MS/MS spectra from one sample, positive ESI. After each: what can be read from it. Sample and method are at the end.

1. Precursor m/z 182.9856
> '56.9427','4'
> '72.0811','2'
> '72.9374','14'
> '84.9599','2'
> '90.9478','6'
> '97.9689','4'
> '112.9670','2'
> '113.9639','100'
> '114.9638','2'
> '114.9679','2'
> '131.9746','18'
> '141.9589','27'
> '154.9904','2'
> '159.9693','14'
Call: Likely inorganic or metal-containing ion. Confidence 0.80. tR 4.1 min.

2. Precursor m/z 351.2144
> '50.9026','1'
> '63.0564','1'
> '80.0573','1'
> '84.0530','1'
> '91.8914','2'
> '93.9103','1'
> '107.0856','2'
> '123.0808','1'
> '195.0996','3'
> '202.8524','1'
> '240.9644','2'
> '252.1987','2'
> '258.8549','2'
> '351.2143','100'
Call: Ion formula C18H32NaO5+; adduct and structure open. Another ion of the same compound would help confirm this. tR 4.1 min.

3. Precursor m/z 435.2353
> '81.0702','15' <C6H9+>
> '85.0650','15' <C5H9O+>
> '91.8919','18'
> '93.0700','9' <C7H9+>
> '95.0858','14' <C7H11+>
> '107.0859','11' <C8H11+>
> '131.0861','7' <C10H11+>
> '196.9744','8'
> '251.1260','8' <C12H20NaO4+>
> '273.1854','8' <C18H25O2+>
> '352.0595','7'
> '361.2004','9'
> '401.2331','7'
> '435.2353','100' <precursor>
Call: Likely formula C22H36O7 ([M+Na]+, ion C22H36NaO7+). Another ion of the same compound would help confirm this. Confidence 0.85. tR 4.1 min.

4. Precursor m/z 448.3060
> '76.0396','100' <C2H6NO2+>
> '81.0701','17' <C6H9+>
> '95.0856','22' <C7H11+>
> '118.0865','18' <C5H12NO2+>
> '147.1171','15' <C11H15+>
> '159.1169','16' <C12H15+>
> '237.1639','14' <C18H21+>
> '319.2420','37' <C24H31+>
> '337.2527','54' <C24H33O+>
> '338.2561','15'
> '355.2634','38' <C24H35O2+>
> '412.2849','22' <C26H38NO3+>
> '430.2953','59' <C26H40NO4+>
> '431.2997','17'
Call: Ion formula C26H42NO5+; adduct and structure open. Likely class: Steroids and steroid derivatives. This scan alone may not settle the call. Confidence 0.98. tR 4.1 min.

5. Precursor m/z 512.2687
> '76.0396','100' <C2H6NO2+>
> '81.0702','9' <C6H9+>
> '85.0286','9' <C4H5O2+>
> '85.0649','19' <C5H9O+>
> '95.0856','12' <C7H11+>
> '107.0857','11' <C8H11+>
> '109.1013','12' <C8H13+>
> '121.1015','10' <C9H13+>
> '133.1015','13' <C10H13+>
> '145.1015','14' <C11H13+>
> '159.1173','10' <C12H15+>
> '161.1325','12' <C12H17+>
> '321.2579','17' <C24H33+>
> '337.2354','30'
Call: Likely formula C26H41NO7S ([M+H]+, ion C26H42NO7S+). Likely class: Steroids and steroid derivatives. Confidence 0.70. tR 4.1 min.
Chance of each structure: CC(CCC(=O)NCC(=O)O)C1CCC2C3CC=C4CC(OS(=O)(=O)O)CCC4(C)C3CCC12C as [M+H]+ (0.27); CC(CCC(=O)NCC(=O)O)C1CCC2C3C(O)CC4CC(OS(=O)(=O)O)CCC4(C)C3CCC12C as [M+H-H2O]+ (0.05); something else (0.68)

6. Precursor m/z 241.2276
> '55.0547','4' <C4H7+>
> '57.0704','4' <C4H9+>
> '61.0401','12'
> '69.0702','12' <C5H9+>
> '73.0399','86' <C2H5N2O+>
> '83.0857','10' <C6H11+>
> '95.0857','3'
> '97.1013','9' <C7H13+>
> '111.1170','7' <C8H15+>
> '131.9747','3'
> '159.9692','5'
> '198.2219','5' <C13H28N+>
> '223.1691','3'
> '241.2275','100' <precursor>
Call: Likely formula C14H28N2O ([M+H]+, ion C14H29N2O+). Confidence 0.88. tR 4.2 min.
Chance of each structure for C14H28N2O [M+H]+: 4-undecylimidazolidin-2-one, CCCCCCCCCCCC1CNC(=O)N1 (0.08); 5,5-dipentyl-1,3-diazinan-2-one, CCCCCC1(CCCCC)CNC(=O)NC1 (0.07); 4,5,6-tri(propan-2-yl)-1,3-diazepan-2-one, CC(C)C1CNC(=O)NC(C(C)C)C1C(C)C (0.04); CCCCCC1(CCCCC)CCNC(=O)N1 (in silico) (0.03); something else (0.78)

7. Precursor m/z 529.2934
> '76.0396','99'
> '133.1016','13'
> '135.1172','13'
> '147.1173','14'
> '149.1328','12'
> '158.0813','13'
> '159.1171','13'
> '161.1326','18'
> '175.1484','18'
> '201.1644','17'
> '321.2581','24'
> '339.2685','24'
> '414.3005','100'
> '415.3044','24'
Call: Low-mass fragments fit 161.1326 C12H17+, 159.1171 C12H15+, 158.0813 C7H12NO3+, 149.1328 C11H17+, 147.1173 C11H15+, 135.1172 C10H15+, 133.1016 C10H13+, 76.0396 C2H6NO2+. tR 4.2 min.

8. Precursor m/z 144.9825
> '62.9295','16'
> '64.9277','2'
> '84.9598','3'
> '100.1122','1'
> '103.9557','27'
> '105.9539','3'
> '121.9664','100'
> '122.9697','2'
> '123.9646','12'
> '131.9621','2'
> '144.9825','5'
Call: Likely inorganic or metal-containing ion. Confidence 0.80. tR 4.2 min.

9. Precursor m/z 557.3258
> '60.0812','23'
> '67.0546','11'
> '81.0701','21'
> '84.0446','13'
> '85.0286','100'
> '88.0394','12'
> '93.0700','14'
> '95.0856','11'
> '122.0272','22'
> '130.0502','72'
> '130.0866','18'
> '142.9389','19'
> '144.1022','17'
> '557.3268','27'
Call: Low-mass fragments fit 144.1022 C7H14NO2+, 130.0866 C6H12NO2+, 130.0502 C5H8NO3+, 95.0856 C7H11+, 93.0700 C7H9+, 88.0394 C3H6NO2+, 85.0286 C4H5O2+, 84.0446 C4H6NO+, 81.0701 C6H9+, 67.0546 C5H7+, 60.0812 C3H10N+. Commonly read as 85.0286 (the acylcarnitine marker), though other structures fit. Tentative formulas, best first: C28H49N2O7S+ (95% of fragment height). tR 4.2 min.

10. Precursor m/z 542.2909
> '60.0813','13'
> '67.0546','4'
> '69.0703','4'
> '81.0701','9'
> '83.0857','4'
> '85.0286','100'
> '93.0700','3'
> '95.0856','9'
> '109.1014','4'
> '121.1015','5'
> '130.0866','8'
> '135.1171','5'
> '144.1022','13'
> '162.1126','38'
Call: Tentative formulas, best first: C34H40NO5+ (97% of fragment height). Assuming C34H40NO5+: assigned ions: 162.1126 C7H16NO3+, 144.1022 C7H14NO2+, 135.1171 C10H15+, 130.0866 C6H12NO2+, 121.1015 C9H13+, 109.1014 C8H13+, 95.0856 C7H11+, 85.0286 C4H5O2+, 81.0701 C6H9+, 60.0813 C3H10N+. tR 4.2 min.

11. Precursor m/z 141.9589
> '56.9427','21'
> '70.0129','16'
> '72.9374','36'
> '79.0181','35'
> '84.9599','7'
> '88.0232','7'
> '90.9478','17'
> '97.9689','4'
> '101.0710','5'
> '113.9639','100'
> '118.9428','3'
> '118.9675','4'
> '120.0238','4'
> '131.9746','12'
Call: Likely inorganic or metal-containing ion. Confidence 0.80. tR 4.2 min.

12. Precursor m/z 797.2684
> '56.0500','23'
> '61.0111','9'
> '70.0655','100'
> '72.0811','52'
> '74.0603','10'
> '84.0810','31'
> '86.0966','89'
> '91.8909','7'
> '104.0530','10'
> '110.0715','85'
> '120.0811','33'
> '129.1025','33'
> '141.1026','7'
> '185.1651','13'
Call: Low-mass fragments fit 141.1026 C7H13N2O+, 129.1025 C6H13N2O+, 120.0811 C8H10N+, 110.0715 C5H8N3+, 86.0966 C5H12N+, 84.0810 C5H10N+, 74.0603 C3H8NO+, 72.0811 C4H10N+, 70.0655 C4H8N+, 56.0500 C3H6N+. Commonly read as 120.0811 (phenylalanine immonium), 110.0715 (histidine immonium), 86.0966 (leucine or isoleucine immonium), though other structures fit. tR 4.2 min.

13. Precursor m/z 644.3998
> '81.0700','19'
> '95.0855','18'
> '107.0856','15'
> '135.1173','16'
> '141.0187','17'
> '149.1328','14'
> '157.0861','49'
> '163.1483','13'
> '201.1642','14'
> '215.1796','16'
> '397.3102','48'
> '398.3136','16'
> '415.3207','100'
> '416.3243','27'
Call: Low-mass fragments fit 163.1483 C12H19+, 157.0861 C8H13O3+, 149.1328 C11H17+, 141.0187 C6H5O4+, 135.1173 C10H15+, 107.0856 C8H11+, 95.0855 C7H11+, 81.0700 C6H9+. tR 4.2 min.

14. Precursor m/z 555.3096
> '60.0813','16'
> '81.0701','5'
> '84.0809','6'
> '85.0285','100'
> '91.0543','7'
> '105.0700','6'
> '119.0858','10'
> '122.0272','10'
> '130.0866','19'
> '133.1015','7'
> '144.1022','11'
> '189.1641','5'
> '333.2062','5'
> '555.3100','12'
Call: Low-mass fragments fit 144.1022 C7H14NO2+, 133.1015 C10H13+, 130.0866 C6H12NO2+, 119.0858 C9H11+, 105.0700 C8H9+, 91.0543 C7H7+, 85.0285 C4H5O2+, 84.0809 C5H10N+, 81.0701 C6H9+, 60.0813 C3H10N+. Commonly read as 85.0285 (the acylcarnitine marker), though other structures fit. Tentative formulas, best first: C28H47N2O7S+ (97% of fragment height). tR 4.2 min.

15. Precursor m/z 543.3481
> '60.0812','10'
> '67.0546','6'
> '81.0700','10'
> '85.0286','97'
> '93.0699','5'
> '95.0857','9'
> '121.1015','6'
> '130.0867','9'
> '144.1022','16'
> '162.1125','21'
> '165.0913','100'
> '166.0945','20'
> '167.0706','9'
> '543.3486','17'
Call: Low-mass fragments fit 167.0706 C9H11O3+, 165.0913 C10H13O2+, 162.1125 C7H16NO3+, 144.1022 C7H14NO2+, 130.0867 C6H12NO2+, 121.1015 C9H13+, 95.0857 C7H11+, 93.0699 C7H9+, 85.0286 C4H5O2+, 81.0700 C6H9+, 67.0546 C5H7+, 60.0812 C3H10N+. Commonly read as 85.0286 (the acylcarnitine marker), though other structures fit. tR 4.2 min.

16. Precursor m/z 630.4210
> '95.0856','17' <C7H11+>
> '109.1014','28' <C8H13+>
> '127.1121','42' <C8H15O+>
> '135.1173','15' <C10H15+>
> '141.0186','31' <C6H5O4+>
> '189.1643','14' <C14H21+>
> '201.1645','19' <C15H21+>
> '215.1796','17' <C16H23+>
> '255.2110','16' <C19H27+>
> '365.3207','44'
> '366.3238','17'
> '383.3312','100'
> '384.3344','30'
> '401.3415','16' <C27H45O2+>
Call: Likely formula C33H56O10 ([M+NH4]+, ion C33H60NO10+). Confidence 0.95. tR 4.2 min.

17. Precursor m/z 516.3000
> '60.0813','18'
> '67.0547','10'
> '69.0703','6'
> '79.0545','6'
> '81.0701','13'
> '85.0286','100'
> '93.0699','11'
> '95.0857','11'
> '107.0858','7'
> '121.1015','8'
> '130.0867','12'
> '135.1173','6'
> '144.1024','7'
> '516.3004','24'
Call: Low-mass fragments fit 144.1024 C7H14NO2+, 135.1173 C10H15+, 130.0867 C6H12NO2+, 121.1015 C9H13+, 107.0858 C8H11+, 95.0857 C7H11+, 93.0699 C7H9+, 85.0286 C4H5O2+, 81.0701 C6H9+, 79.0545 C6H7+, 69.0703 C5H9+, 67.0547 C5H7+, 60.0813 C3H10N+. Commonly read as 85.0286 (the acylcarnitine marker), though other structures fit. Tentative formulas, best first: C26H46NO7S+ (100% of fragment height). tR 4.2 min.

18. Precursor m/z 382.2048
> '79.0544','62' <C6H7+>
> '81.0701','30' <C6H9+>
> '91.0543','68' <C7H7+>
> '93.0700','47' <C7H9+>
> '105.0701','48' <C8H9+>
> '117.0701','71' <C9H9+>
> '119.0858','41' <C9H11+>
> '122.0273','87' <C3H8NO2S+>
> '129.0701','44' <C10H9+>
> '131.0859','84' <C10H11+>
> '145.1015','60' <C11H13+>
> '159.1169','35' <C12H15+>
> '187.1485','100' <C14H19+>
> '201.1642','32' <C15H21+>
Call: Likely formula C20H31NO4S ([M+H]+, ion C20H32NO4S+). Likely class: Carboxylic acids and derivatives. Confidence 0.78. tR 4.3 min.

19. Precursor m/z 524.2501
> '72.0811','9'
> '101.0600','4' <C5H9O2+>
> '116.0708','13'
> '118.0865','33'
> '215.1069','7' <C14H15O2+>
> '243.1380','7' <C16H19O2+>
> '267.1745','31' <C19H23O+>
> '268.1783','4'
> '285.1851','100' <C19H25O2+>
> '286.1883','24'
> '303.1960','5' <C19H27O3+>
> '331.1904','41' <C20H27O4+>
> '332.1938','11'
> '461.2170','6' <C25H33O8+>
Call: Ion formula probably C26H38NO10+. Confidence 0.89. tR 4.3 min.

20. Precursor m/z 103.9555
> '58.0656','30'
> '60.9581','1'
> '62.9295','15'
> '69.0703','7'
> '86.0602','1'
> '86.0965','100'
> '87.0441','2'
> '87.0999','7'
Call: Not annotated. tR 4.3 min.

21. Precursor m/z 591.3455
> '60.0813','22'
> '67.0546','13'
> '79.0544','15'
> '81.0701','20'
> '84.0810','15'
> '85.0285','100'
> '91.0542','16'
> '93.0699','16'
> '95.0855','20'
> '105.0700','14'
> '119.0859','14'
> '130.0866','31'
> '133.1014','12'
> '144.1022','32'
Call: Low-mass fragments fit 144.1022 C7H14NO2+, 133.1014 C10H13+, 130.0866 C6H12NO2+, 119.0859 C9H11+, 105.0700 C8H9+, 95.0855 C7H11+, 93.0699 C7H9+, 91.0542 C7H7+, 85.0285 C4H5O2+, 84.0810 C5H10N+, 81.0701 C6H9+, 79.0544 C6H7+, 67.0546 C5H7+, 60.0813 C3H10N+. Commonly read as 91.0542 (benzyl or tropylium), 85.0285 (the acylcarnitine marker), 84.0810 (lysine or pipecolate immonium), though other structures fit. tR 4.3 min.

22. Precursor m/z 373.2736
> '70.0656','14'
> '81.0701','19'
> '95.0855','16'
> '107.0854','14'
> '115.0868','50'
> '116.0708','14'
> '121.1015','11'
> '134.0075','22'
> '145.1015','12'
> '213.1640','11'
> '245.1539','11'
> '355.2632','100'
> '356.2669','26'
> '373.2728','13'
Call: Losses from the precursor: H2O to 355.2632. Low-mass fragments fit 145.1015 C11H13+, 121.1015 C9H13+, 116.0708 C5H10NO2+, 115.0868 C5H11N2O+, 107.0854 C8H11+, 95.0855 C7H11+, 81.0701 C6H9+, 70.0656 C4H8N+. tR 4.3 min.

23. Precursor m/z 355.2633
> '81.0701','20' <C6H9+>
> '90.9767','17'
> '95.0856','19' <C7H11+>
> '105.0700','14' <C8H9+>
> '107.0856','14' <C8H11+>
> '119.0859','15' <C9H11+>
> '121.1014','17' <C9H13+>
> '131.0859','18' <C10H11+>
> '133.1017','17' <C10H13+>
> '145.1013','13' <C11H13+>
> '159.1172','19' <C12H15+>
> '213.1638','22' <C16H21+>
> '308.8995','13'
> '355.2632','100' <precursor>
Call: Likely formula C24H38O4 ([M+H-2H2O]+, ion C24H35O2+). Likely class: Steroids and steroid derivatives. Confidence 0.85. tR 4.3 min.
Chance of each structure for C24H38O4 [M+H-2H2O]+: Apocholic acid, CC(CCC(=O)O)C1CCC2=C3CCC4CC(O)CCC4(C)C3CC(O)C21C (0.30); CC(CCC(=O)O)C1CCC2C3C(O)CC4CCC=CC4(C)C3CC(O)C12C (0.14); 3a,7k-chenodeoxy-cholic-acid, CC(CCC(=O)O)C1CCC2C3C(=O)CC4CC(O)CCC4(C)C3CCC12C (0.04); something else (0.52)

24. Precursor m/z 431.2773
> '81.0701','13' <C6H9+>
> '91.8906','14'
> '93.0700','11' <C7H9+>
> '95.0856','23' <C7H11+>
> '107.0856','11' <C8H11+>
> '123.0807','18' <C8H11O+>
> '133.1015','15' <C10H13+>
> '141.0913','21' <C8H13O2+>
> '149.1331','11' <C11H17+>
> '163.1120','11' <C11H15O+>
> '177.1278','13' <C12H17O+>
> '219.1748','15' <C15H23O+>
> '237.1486','12' <C14H21O3+>
> '431.2769','100' <precursor>
Call: Ion formula probably C24H40NaO5+. Confidence 0.53. tR 4.3 min.

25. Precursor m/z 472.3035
> '81.0701','8' <C6H9+>
> '95.0855','6' <C7H11+>
> '107.0857','7' <C8H11+>
> '121.1014','8' <C9H13+>
> '133.1015','7' <C10H13+>
> '181.0861','8' <C10H13O3+>
> '189.1278','5' <C13H17O+>
> '193.1227','5' <C12H17O2+>
> '199.0970','6' <C10H15O4+>
> '217.1226','11' <C14H17O2+>
> '221.1538','6' <C14H21O2+>
> '235.1329','12' <C14H19O3+>
> '253.1438','8' <C14H21O4+>
> '472.3035','100' <precursor>
Call: Ion formula probably C26H43NNaO5+. Likely class: Steroids and steroid derivatives. Confidence 0.66. tR 4.4 min.
Chance of each structure for C26H43NO5 [M+Na]+: glycodeoxycholic acid, CC(CCC(=O)NCC(=O)O)C1CCC2C3CCC4CC(O)CCC4(C)C3CC(O)C12C (0.07); Glycohyodeoxycholic acid, CC(CCC(=O)NCC(=O)O)C1CCC2C3CC(O)C4CC(O)CCC4(C)C3CCC12C (0.03); something else (0.90)

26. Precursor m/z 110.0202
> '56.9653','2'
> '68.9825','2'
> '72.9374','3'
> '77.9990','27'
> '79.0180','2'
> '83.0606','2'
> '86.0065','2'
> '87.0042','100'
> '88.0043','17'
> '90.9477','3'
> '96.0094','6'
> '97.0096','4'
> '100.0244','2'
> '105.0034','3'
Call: Probably not a sample metabolite as such: magnesium adduct ion, MgC2H4N3O+. Confidence 0.91. tR 4.4 min.

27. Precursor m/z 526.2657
> '85.0286','7' <C4H5O2+>
> '113.0237','9' <C5H5O3+>
> '141.0186','41' <C6H5O4+>
> '159.0294','9' <C6H7O5+>
> '165.0918','10' <C10H13O2+>
> '191.1069','30' <C12H15O2+>
> '205.1228','46' <C13H17O2+>
> '217.1231','11' <C14H17O2+>
> '221.1537','7' <C14H21O2+>
> '245.1540','27' <C16H21O2+>
> '287.2007','100' <C19H27O2+>
> '288.2037','18'
> '463.2332','33' <C25H35O8+>
> '464.2385','10'
Call: Likely formula C26H36O10 ([M+NH4]+, ion C26H40NO10+). Likely class: Prenol lipids. Confidence 0.85. tR 4.5 min.

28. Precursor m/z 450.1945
> '76.0396','7' <C2H6NO2+>
> '240.0327','8' <C10H10NO4S+>
> '266.0483','66' <C12H12NO4S+>
> '267.0521','10'
> '280.0640','44' <C13H14NO4S+>
> '290.1211','41' <C16H20NO2S+>
> '292.0640','20' <C14H14NO4S+>
> '292.1006','8' <C15H18NO3S+>
> '336.1264','29' <C17H22NO4S+>
> '362.1422','93' <C19H24NO4S+>
> '363.1460','23'
> '408.1478','100' <C20H26NO6S+>
> '409.1509','22'
> '414.3011','9'
Call: Ion formula probably C23H32NO6S+. Confidence 0.75. tR 4.6 min.

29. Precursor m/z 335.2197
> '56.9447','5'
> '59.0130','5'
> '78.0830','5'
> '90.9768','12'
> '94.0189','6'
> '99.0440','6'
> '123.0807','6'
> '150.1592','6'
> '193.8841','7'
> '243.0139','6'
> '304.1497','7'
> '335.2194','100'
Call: Ion formula probably C18H32NaO4+. This scan alone may not settle the call. tR 4.7 min.

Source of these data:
Organism or sample type: Homo sapiens
Instrument: Q Exactive
Study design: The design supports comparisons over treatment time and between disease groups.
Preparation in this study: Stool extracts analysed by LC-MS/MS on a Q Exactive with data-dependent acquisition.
Clinical group: Crohn's disease
Material: feces
Time: week 1
Title: Untargeted Metabolomics Samples UCSD
MassIVE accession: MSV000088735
